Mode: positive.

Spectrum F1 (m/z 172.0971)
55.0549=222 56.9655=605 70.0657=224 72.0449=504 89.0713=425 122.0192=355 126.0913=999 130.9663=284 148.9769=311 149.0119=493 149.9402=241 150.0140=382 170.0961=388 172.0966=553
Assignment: Best ion formula, uncertain: C8H14NO3+. This scan alone may not settle the call. Elutes at 2.0 min.

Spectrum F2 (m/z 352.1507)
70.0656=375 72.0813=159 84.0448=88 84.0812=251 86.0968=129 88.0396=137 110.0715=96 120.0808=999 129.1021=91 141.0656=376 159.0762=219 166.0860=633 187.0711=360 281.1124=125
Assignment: Tentatively Ala-Asp-Phe, CC(N)C(=O)NC(CC(=O)O)C(=O)NC(Cc1ccccc1)C(=O)O or a related isomer (C16H21N3O6, [M+H]+). Elutes at 2.1 min.
Chance of each structure for C16H21N3O6 [M+H]+: Ala-Asp-Phe, CC(N)C(=O)NC(CC(=O)O)C(=O)NC(Cc1ccccc1)C(=O)O: 66%; not listed: 34%
Peak assignments: 70.0656 C4H8N+; 72.0813 C4H10N+; 84.0448 C4H6NO+; 84.0812 C5H10N+; 86.0968 C5H12N+; 88.0396 C3H6NO2+; 110.0715 C5H8N3+; 120.0808 C8H10N+; 129.1021 C6H13N2O+; 141.0656 C6H9N2O2+; 159.0762 C6H11N2O3+ (loss of C10H11NO3); 166.0860 C9H12NO2+ (loss of C7H10N2O4); 187.0711 C7H11N2O4+ (loss of C9H11NO2); 281.1124 C13H17N2O5+ (loss of C3H5NO)

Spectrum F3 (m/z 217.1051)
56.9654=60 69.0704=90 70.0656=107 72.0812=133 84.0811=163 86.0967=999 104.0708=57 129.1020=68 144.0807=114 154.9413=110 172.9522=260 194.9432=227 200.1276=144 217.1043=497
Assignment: Reads as inorganic or metal-containing ion. This scan alone may not settle the call. Elutes at 2.1 min.

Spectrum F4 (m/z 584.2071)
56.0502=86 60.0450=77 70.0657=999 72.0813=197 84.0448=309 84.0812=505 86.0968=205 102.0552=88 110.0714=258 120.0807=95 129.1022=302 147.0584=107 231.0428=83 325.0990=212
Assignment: Best ion formula, uncertain: C21H38N5O10S2+. Elutes at 2.1 min.
Chance of each structure for C21H37N5O10S2 [M+H]+: CC(C)(CO)C(O)C(=O)NCCC(=O)NCCSSCC(NC(=O)CCC(N)C(=O)O)C(=O)NCC(=O)O (in silico): 16%; not listed: 84%
Peak assignments: 56.0502 C3H6N+; 60.0450 C2H6NO+; 70.0657 C4H8N+; 72.0813 C4H10N+; 84.0448 C4H6NO+; 84.0812 C5H10N+; 86.0968 C5H12N+; 102.0552 C4H8NO2+; 110.0714 C5H8N3+; 120.0807 C8H10N+; 129.1022 C6H13N2O+; 147.0584 C5H11N2OS+

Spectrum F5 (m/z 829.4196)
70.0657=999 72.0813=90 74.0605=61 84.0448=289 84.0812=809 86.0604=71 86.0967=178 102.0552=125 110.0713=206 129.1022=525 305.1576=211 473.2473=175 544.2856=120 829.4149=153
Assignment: Small ions: 110.0713 C5H8N3+, 102.0552 C4H8NO2+, 86.0967 C5H12N+, 86.0604 C4H8NO+, 84.0812 C5H10N+, 84.0448 C4H6NO+, 74.0605 C3H8NO+, 72.0813 C4H10N+, 70.0657 C4H8N+. Possible markers: 110.0713 (histidine immonium), 86.0967 (leucine or isoleucine immonium), 84.0812 (lysine or pipecolate immonium). No confident formula. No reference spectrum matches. Elutes at 2.1 min.

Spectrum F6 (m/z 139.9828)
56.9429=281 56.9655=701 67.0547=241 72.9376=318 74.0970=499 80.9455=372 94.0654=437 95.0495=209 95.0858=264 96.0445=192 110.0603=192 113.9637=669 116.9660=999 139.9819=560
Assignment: Reads as inorganic or metal-containing ion. This scan alone may not settle the call. Elutes at 2.2 min.

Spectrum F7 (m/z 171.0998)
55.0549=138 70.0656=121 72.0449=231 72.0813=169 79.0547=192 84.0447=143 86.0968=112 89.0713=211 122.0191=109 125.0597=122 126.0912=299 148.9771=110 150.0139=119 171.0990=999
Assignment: No confident formula. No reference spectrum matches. Elutes at 2.2 min.

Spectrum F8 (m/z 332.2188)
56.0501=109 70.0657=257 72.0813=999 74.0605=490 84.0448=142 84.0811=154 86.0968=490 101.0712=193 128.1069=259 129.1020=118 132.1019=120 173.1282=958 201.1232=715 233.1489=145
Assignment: Ion C15H30N3O5+, likely [M+H]+ of C15H29N3O5; structure open. Elutes at 2.2 min.
Chance of each structure for C15H29N3O5 [M+H]+: Thr-Val-Leu, CC(C)CC(NC(=O)C(NC(=O)C(N)C(C)O)C(C)C)C(=O)O: 20%; Thr-Val-Ile, CCC(C)C(NC(=O)C(NC(=O)C(N)C(C)O)C(C)C)C(=O)O: 14%; not listed: 66%
Peak assignments: 56.0501 C3H6N+; 70.0657 C4H8N+; 72.0813 C4H10N+; 74.0605 C3H8NO+; 84.0448 C4H6NO+; 84.0811 C5H10N+; 86.0968 C5H12N+; 101.0712 C4H9N2O+; 128.1069 C7H14NO+; 129.1020 C6H13N2O+; 132.1019 C6H14NO2+; 173.1282 C8H17N2O2+ (loss of C7H13NO3); 201.1232 C9H17N2O3+ (loss of C6H13NO2); 233.1489 C10H21N2O4+ (loss of C5H9NO)

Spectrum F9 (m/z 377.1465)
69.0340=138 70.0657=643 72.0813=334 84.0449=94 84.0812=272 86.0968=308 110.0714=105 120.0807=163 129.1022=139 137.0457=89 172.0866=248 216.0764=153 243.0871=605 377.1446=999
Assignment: Likely Riboflavin, Cc1cc2nc3c(=O)[nH]c(=O)nc-3n(CC(O)C(O)C(O)CO)c2cc1C (C17H20N4O6, [M+H]+). Elutes at 2.2 min.
Chance of each structure for C17H20N4O6 [M+H]+: Riboflavin, Cc1cc2nc3c(=O)[nH]c(=O)nc-3n(CC(O)C(O)C(O)CO)c2cc1C: 87%; not listed: 13%
Peak assignments: 69.0340 C4H5O+; 70.0657 C4H8N+; 72.0813 C4H10N+; 84.0449 C4H6NO+; 84.0812 C5H10N+; 86.0968 C5H12N+; 110.0714 C5H8N3+; 120.0807 C8H10N+; 129.1022 C6H13N2O+; 172.0866 C10H10N3+; 216.0764 C11H10N3O2+ (loss of C6H11NO4); 377.1446 precursor

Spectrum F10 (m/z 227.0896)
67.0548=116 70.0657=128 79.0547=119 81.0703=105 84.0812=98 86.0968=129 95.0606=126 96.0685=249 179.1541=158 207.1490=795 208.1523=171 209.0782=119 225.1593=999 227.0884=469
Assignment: Small ions: 95.0606 C5H7N2+, 84.0812 C5H10N+, 81.0703 C6H9+, 70.0657 C4H8N+, 67.0548 C5H7+. No confident formula. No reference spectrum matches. Elutes at 2.2 min.

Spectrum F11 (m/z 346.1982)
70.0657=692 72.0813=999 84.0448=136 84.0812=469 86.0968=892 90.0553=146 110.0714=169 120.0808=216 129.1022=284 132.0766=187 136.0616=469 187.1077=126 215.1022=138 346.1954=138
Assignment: Best ion formula, uncertain: C15H28N3O6+. Elutes at 2.2 min.
Peak assignments: 70.0657 C4H8N+; 72.0813 C4H10N+; 84.0448 C4H6NO+; 84.0812 C5H10N+; 86.0968 C5H12N+; 90.0553 C3H8NO2+; 110.0714 C5H8N3+; 120.0808 C8H10N+; 129.1022 C6H13N2O+; 132.0766 C4H10N3O2+; 136.0616 C4H10NO4+; 187.1077 C8H15N2O3+ (loss of C7H13NO3); 215.1022 C9H15N2O4+ (loss of C6H13NO2); 346.1954 precursor

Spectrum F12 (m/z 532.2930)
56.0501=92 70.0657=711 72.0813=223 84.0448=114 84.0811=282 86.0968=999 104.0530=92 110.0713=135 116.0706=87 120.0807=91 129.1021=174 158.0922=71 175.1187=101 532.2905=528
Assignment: Small ions: 158.0922 C6H12N3O2+, 120.0807 C8H10N+, 116.0706 C5H10NO2+, 110.0713 C5H8N3+, 86.0968 C5H12N+, 84.0811 C5H10N+, 84.0448 C4H6NO+, 72.0813 C4H10N+, 70.0657 C4H8N+, 56.0501 C3H6N+. Possible markers: 84.0811 (lysine or pipecolate immonium), 70.0657 (proline immonium). No confident formula. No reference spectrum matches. Elutes at 2.2 min.

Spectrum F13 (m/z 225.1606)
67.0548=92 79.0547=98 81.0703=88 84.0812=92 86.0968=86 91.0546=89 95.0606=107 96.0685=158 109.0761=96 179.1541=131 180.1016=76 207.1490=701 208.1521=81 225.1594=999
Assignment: Ion C12H21N2O2+, likely [M+H]+ of C12H20N2O2; structure open. Elutes at 2.2 min.
Peak assignments: 67.0548 C5H7+ (loss of C7H14N2O2); 79.0547 C6H7+ (loss of C6H14N2O2); 81.0703 C6H9+ (loss of C6H12N2O2); 84.0812 C5H10N+ (loss of C7H11NO2); 86.0968 C5H12N+ (loss of C7H9NO2); 91.0546 C7H7+ (loss of C5H14N2O2); 95.0606 C5H7N2+ (loss of C7H14O2); 109.0761 C6H9N2+ (loss of C6H12O2); 179.1541 C11H19N2+ (loss of CH2O2); 180.1016 C10H14NO2+ (loss of C2H7N); 207.1490 C12H19N2O+ (loss of H2O); 225.1594 precursor

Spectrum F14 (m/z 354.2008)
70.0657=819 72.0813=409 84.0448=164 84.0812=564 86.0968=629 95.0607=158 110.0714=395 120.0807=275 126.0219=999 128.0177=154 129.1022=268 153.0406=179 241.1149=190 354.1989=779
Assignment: Best ion formula, uncertain: C15H29N3NaO5+. Another ion of the same compound would help confirm this. Elutes at 2.3 min.
Peak assignments: 70.0657 C4H8N+; 72.0813 C4H10N+; 84.0448 C4H6NO+; 84.0812 C5H10N+; 86.0968 C5H12N+; 95.0607 C5H7N2+; 110.0714 C5H8N3+; 120.0807 C8H10N+; 129.1022 C6H13N2O+; 354.1989 precursor

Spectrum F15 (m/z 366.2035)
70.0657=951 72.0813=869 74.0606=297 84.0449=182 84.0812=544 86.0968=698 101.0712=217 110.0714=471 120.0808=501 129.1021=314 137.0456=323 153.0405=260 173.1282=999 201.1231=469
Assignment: Tentatively Ser-Ile-Phe, CCC(C)C(NC(=O)C(N)CO)C(=O)NC(Cc1ccccc1)C(=O)O or a related isomer (C18H27N3O5, [M+H]+). Elutes at 2.3 min.
Peak assignments: 70.0657 C4H8N+; 72.0813 C4H10N+; 74.0606 C3H8NO+; 84.0449 C4H6NO+; 84.0812 C5H10N+; 86.0968 C5H12N+; 101.0712 C4H9N2O+; 110.0714 C5H8N3+; 120.0808 C8H10N+; 129.1021 C6H13N2O+; 137.0456 C4H9O5+; 173.1282 C8H17N2O2+ (loss of C10H11NO3); 201.1231 C9H17N2O3+ (loss of C9H11NO2)

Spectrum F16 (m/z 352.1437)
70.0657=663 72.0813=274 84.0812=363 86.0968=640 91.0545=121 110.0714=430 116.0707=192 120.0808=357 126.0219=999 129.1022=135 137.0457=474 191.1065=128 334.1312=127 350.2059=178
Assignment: Small ions: 120.0808 C8H10N+, 116.0707 C5H10NO2+, 110.0714 C5H8N3+, 91.0545 C7H7+, 86.0968 C5H12N+, 84.0812 C5H10N+, 72.0813 C4H10N+, 70.0657 C4H8N+. Possible markers: 120.0808 (phenylalanine immonium), 110.0714 (histidine immonium), 86.0968 (leucine or isoleucine immonium). Ranked ion formulas (unconfirmed): C15H22N5O3S+, score 0.39. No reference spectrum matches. Elutes at 2.3 min.

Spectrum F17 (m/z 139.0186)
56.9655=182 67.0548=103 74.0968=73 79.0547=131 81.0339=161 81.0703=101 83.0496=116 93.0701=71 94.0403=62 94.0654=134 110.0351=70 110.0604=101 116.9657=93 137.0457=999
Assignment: Reads as inorganic or metal-containing ion. This scan alone may not settle the call. Elutes at 2.3 min.

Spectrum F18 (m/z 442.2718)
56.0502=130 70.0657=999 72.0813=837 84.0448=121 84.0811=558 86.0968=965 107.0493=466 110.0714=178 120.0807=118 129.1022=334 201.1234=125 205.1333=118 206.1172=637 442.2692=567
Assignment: Ion C25H36N3O4+, likely [M+H]+ of C25H35N3O4; structure open. Class: Phenols. Elutes at 2.3 min.
Chance of each structure for C25H35N3O4 [M+H]+: NCCCCN(CCCNC(=O)CCc1ccc(O)cc1)C(=O)CCc1ccc(O)cc1 (in silico): 9%; O=C(CCc1ccc(O)cc1)NCCCCNCCCNC(=O)CCc1ccc(O)cc1 (in silico): 5%; not listed: 86%
Peak assignments: 56.0502 C3H6N+; 70.0657 C4H8N+; 72.0813 C4H10N+; 84.0448 C4H6NO+; 84.0811 C5H10N+; 86.0968 C5H12N+; 107.0493 C7H7O+; 110.0714 C5H8N3+; 120.0807 C8H10N+; 129.1022 C6H13N2O+; 201.1234 C9H17N2O3+; 205.1333 C12H17N2O+; 206.1172 C12H16NO2+; 442.2692 precursor

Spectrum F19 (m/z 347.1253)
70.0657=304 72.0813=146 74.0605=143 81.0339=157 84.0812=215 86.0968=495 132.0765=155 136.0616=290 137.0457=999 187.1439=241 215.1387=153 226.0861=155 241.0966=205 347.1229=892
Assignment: Small ions: 86.0968 C5H12N+, 84.0812 C5H10N+, 81.0339 C5H5O+, 74.0605 C3H8NO+, 72.0813 C4H10N+, 70.0657 C4H8N+. Possible markers: 86.0968 (leucine or isoleucine immonium), 84.0812 (lysine or pipecolate immonium), 70.0657 (proline immonium). No confident formula. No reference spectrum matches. Elutes at 2.3 min.

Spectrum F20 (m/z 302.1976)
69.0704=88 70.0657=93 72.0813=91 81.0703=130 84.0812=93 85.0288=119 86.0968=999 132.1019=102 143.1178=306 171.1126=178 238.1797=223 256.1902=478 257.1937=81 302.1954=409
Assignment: Ion C15H28NO5+, likely [M+H]+ of C15H27NO5; structure open. Elutes at 2.3 min.
Peak assignments: 69.0704 C5H9+; 70.0657 C4H8N+; 72.0813 C4H10N+; 81.0703 C6H9+; 84.0812 C5H10N+; 85.0288 C4H5O2+; 86.0968 C5H12N+; 132.1019 C6H14NO2+ (loss of C9H14O3); 238.1797 C14H24NO2+ (loss of CH2O2 + H2O); 256.1902 C14H26NO3+ (loss of CH2O2); 302.1954 precursor

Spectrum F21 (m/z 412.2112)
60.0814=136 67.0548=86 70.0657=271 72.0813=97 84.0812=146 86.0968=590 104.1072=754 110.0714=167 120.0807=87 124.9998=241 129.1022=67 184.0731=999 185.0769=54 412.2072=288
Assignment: A weak lead: LPC 9:1;O, C17H34NO8P, [M+H]+. Elutes at 2.3 min.
Peak assignments: 60.0814 C3H10N+; 67.0548 C5H7+; 70.0657 C4H8N+; 72.0813 C4H10N+; 84.0812 C5H10N+; 86.0968 C5H12N+; 104.1072 C5H14NO+; 120.0807 C8H10N+; 124.9998 C2H6O4P+; 184.0731 C5H15NO4P+; 412.2072 precursor

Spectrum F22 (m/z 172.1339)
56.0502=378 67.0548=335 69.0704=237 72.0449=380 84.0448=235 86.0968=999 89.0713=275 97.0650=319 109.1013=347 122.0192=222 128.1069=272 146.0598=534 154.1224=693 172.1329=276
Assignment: Best ion formula, uncertain: C9H18NO2+. Elutes at 2.3 min.
Peak assignments: 56.0502 C3H6N+ (loss of C6H12O2); 67.0548 C5H7+ (loss of C4H11NO2); 69.0704 C5H9+ (loss of C4H9NO2); 72.0449 C3H6NO+ (loss of C6H12O); 84.0448 C4H6NO+ (loss of C5H12O); 86.0968 C5H12N+ (loss of C4H6O2); 97.0650 C6H9O+ (loss of C3H9NO); 109.1013 C8H13+ (loss of CH5NO2); 128.1069 C7H14NO+ (loss of C2H4O); 154.1224 C9H16NO+ (loss of H2O); 172.1329 precursor

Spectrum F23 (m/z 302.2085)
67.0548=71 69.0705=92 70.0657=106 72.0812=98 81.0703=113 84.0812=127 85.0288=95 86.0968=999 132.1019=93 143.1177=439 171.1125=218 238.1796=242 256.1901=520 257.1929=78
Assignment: Best ion formula, uncertain: C14H28N3O4+. This scan alone may not settle the call. Elutes at 2.3 min.
Peak assignments: 67.0548 C5H7+; 69.0705 C5H9+; 70.0657 C4H8N+; 72.0812 C4H10N+; 81.0703 C6H9+; 84.0812 C5H10N+; 85.0288 C4H5O2+; 86.0968 C5H12N+; 132.1019 C6H14NO2+ (loss of C8H14N2O2); 143.1177 C7H15N2O+ (loss of C7H13NO3); 171.1125 C8H15N2O2+ (loss of C6H13NO2)

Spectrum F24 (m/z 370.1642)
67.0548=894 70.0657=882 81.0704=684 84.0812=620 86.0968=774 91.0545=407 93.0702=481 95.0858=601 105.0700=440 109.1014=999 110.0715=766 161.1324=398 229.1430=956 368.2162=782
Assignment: Best ion formula, uncertain: C14H29NO8P+. This scan alone may not settle the call. Elutes at 2.3 min.
Peak assignments: 67.0548 C5H7+; 70.0657 C4H8N+; 81.0704 C6H9+; 84.0812 C5H10N+; 86.0968 C5H12N+; 91.0545 C7H7+; 93.0702 C7H9+; 95.0858 C7H11+; 105.0700 C8H9+; 109.1014 C8H13+; 161.1324 C12H17+; 229.1430 C12H21O4+ (loss of C2H8NO4P)

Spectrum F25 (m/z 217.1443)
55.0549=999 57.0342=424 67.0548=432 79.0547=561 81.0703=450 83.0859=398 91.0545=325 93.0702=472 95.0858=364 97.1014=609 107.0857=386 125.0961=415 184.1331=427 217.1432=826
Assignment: Small ions: 97.1014 C7H13+, 95.0858 C7H11+, 83.0859 C6H11+, 81.0703 C6H9+, 67.0548 C5H7+, 57.0342 C3H5O+, 55.0549 C4H7+. Ranked ion formulas (unconfirmed): C12H17N4+, score 0.38. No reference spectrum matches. Elutes at 2.3 min.

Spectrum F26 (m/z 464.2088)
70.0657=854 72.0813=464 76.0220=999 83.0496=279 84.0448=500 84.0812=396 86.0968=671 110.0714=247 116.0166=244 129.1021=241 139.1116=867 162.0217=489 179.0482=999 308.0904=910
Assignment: Likely 4-hydroxynonenal glutathione, CCCCCC(O)C(CC=O)SCC(NC(=O)CCC(N)C(=O)O)C(=O)NCC(=O)O or a close isomer (C19H33N3O8S, [M+H]+). Elutes at 2.3 min.
Chance of each structure for C19H33N3O8S [M+H]+: GSHNA, CCCCCC1OC(O)CC1SCC(NC(=O)CCC(N)C(=O)O)C(=O)NCC(=O)O: 30%; 4-hydroxynonenal glutathione, CCCCCC(O)C(CC=O)SCC(NC(=O)CCC(N)C(=O)O)C(=O)NCC(=O)O: 29%; not listed: 41%
Peak assignments: 70.0657 C4H8N+; 72.0813 C4H10N+; 76.0220 C2H6NS+; 83.0496 C5H7O+; 84.0448 C4H6NO+; 84.0812 C5H10N+; 86.0968 C5H12N+; 110.0714 C5H8N3+; 116.0166 C4H6NOS+; 129.1021 C6H13N2O+; 139.1116 C9H15O+; 162.0217 C5H8NO3S+; 308.0904 C10H18N3O6S+ (loss of C9H16O2)

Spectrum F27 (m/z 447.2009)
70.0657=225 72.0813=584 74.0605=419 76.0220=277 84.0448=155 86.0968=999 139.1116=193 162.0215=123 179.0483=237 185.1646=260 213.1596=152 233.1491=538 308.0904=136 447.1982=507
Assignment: Small ions: 86.0968 C5H12N+, 84.0448 C4H6NO+, 74.0605 C3H8NO+, 72.0813 C4H10N+, 70.0657 C4H8N+. Possible markers: 84.0448 (glutamate or glutamine fragment), 70.0657 (proline immonium). No confident formula. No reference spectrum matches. Elutes at 2.3 min.

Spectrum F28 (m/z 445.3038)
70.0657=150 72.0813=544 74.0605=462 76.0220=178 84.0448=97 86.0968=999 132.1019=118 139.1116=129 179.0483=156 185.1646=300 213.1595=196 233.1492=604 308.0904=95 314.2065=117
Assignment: Ion C21H41N4O6+, likely [M+H]+ of C21H40N4O6; structure open. This scan alone may not settle the call. Elutes at 2.3 min.
Peak assignments: 70.0657 C4H8N+; 72.0813 C4H10N+; 74.0605 C3H8NO+; 84.0448 C4H6NO+; 86.0968 C5H12N+; 132.1019 C6H14NO2+; 139.1116 C9H15O+; 185.1646 C10H21N2O+; 213.1595 C11H21N2O2+; 233.1492 C10H21N2O4+; 314.2065 C15H28N3O4+ (loss of C6H13NO2)

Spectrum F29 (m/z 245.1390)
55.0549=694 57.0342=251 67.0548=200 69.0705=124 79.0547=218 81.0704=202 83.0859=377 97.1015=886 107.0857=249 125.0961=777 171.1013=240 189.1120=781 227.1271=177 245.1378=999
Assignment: Mass differences fit C6H10O5 to 83.0859. Small ions: 107.0857 C8H11+, 97.1015 C7H13+, 83.0859 C6H11+, 81.0704 C6H9+, 79.0547 C6H7+, 69.0705 C5H9+, 67.0548 C5H7+, 57.0342 C3H5O+, 55.0549 C4H7+. No confident formula. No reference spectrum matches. Elutes at 2.4 min.

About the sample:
Organism or sample type: Mus musculus
Instrument: Q Exactive Plus
Study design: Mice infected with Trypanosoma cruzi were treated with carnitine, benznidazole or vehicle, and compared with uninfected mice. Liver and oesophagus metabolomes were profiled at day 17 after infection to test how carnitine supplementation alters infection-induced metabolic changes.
Health: acute Chagas disease
Treatment: infected, benznidazole
Strain: C3H/HeJ
Time: 17 days after infection
Material: oesophagus
Method: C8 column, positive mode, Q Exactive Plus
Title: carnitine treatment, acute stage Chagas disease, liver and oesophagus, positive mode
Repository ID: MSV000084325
